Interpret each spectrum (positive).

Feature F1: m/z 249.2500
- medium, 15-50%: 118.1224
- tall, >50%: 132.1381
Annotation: Unassigned. RT = 28.7 min

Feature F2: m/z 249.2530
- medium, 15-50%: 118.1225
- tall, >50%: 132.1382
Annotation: Low-mass fragments fit 132.1382 C7H18NO+, 118.1225 C6H16NO+. RT = 29.2 min

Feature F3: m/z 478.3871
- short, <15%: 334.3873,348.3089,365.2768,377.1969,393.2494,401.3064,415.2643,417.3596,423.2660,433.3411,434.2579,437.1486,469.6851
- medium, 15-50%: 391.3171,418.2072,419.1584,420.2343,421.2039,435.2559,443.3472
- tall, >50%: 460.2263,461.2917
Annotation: Best ion formula, uncertain: C29H52NO4+. This scan alone may not settle the call. RT = 30.0 min

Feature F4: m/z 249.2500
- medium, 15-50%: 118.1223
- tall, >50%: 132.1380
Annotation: Unassigned. RT = 29.5 min

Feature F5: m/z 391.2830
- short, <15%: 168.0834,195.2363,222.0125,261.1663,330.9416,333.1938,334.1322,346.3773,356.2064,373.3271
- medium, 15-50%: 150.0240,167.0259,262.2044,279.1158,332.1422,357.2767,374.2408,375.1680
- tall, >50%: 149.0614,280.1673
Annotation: Best ion formula, uncertain: C24H39O4+. Some main peaks are unassigned, so the spectrum may be mixed. RT = 29.5 min

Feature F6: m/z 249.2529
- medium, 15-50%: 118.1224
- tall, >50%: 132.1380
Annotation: Low-mass fragments fit 132.1380 C7H18NO+, 118.1224 C6H16NO+. RT = 28.3 min

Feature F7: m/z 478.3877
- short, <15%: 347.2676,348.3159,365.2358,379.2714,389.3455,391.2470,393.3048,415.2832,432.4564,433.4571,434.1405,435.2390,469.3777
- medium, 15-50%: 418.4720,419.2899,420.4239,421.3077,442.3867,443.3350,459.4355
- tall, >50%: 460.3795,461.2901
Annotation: Best ion formula, uncertain: C29H52NO4+. RT = 28.6 min

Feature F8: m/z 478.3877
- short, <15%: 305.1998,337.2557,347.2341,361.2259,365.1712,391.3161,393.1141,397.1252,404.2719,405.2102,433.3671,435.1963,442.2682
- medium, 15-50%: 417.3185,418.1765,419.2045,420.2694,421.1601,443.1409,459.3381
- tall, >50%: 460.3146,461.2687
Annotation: Best ion formula, uncertain: C29H52NO4+. This scan alone may not settle the call. RT = 29.6 min

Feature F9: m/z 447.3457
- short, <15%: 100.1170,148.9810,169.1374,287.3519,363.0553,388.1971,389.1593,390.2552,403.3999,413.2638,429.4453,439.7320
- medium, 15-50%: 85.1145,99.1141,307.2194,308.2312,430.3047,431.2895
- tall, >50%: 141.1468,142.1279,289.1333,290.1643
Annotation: Best ion formula, uncertain: C28H47O4+. Some main peaks are unassigned, so the spectrum may be mixed. RT = 28.2 min

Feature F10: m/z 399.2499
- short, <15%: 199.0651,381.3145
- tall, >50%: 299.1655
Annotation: The ion is C18H40O7P+. This scan alone may not settle the call. Some main peaks are unassigned, so the spectrum may be mixed. RT = 29.2 min

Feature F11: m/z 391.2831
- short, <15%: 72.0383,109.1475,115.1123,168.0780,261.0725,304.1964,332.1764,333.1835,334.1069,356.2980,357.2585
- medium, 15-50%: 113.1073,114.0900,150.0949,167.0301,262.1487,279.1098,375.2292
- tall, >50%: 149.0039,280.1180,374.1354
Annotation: Best ion formula, uncertain: C24H39O4+. This scan alone may not settle the call. Some main peaks are unassigned, so the spectrum may be mixed. RT = 28.4 min

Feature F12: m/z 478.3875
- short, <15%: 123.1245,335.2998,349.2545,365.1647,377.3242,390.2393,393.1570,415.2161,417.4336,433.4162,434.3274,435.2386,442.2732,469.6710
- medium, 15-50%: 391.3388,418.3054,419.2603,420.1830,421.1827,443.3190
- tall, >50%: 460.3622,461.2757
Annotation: Best ion formula, uncertain: C29H52NO4+. RT = 29.2 min

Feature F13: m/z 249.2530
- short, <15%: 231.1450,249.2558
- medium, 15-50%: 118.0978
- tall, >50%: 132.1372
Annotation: Low-mass fragments fit 132.1372 C7H18NO+. RT = 29.8 min

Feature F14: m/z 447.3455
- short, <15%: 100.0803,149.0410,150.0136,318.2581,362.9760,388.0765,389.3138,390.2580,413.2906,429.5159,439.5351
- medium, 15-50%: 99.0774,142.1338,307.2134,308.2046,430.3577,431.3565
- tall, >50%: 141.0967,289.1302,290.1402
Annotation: Best ion formula, uncertain: C28H47O4+. This scan alone may not settle the call. Some main peaks are unassigned, so the spectrum may be mixed. RT = 29.7 min

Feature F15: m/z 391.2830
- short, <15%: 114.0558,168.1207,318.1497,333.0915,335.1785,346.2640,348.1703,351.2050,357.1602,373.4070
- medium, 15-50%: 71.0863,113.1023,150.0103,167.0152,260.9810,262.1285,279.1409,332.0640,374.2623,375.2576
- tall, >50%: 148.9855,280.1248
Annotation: The ion is C24H39O4+. This scan alone may not settle the call. Some main peaks are unassigned, so the spectrum may be mixed. RT = 30.0 min

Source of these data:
Acquired on: LTQ Velos ETD
Method: LC-MS/MS lipidomics, positive mode
Run type: blank
Dataset: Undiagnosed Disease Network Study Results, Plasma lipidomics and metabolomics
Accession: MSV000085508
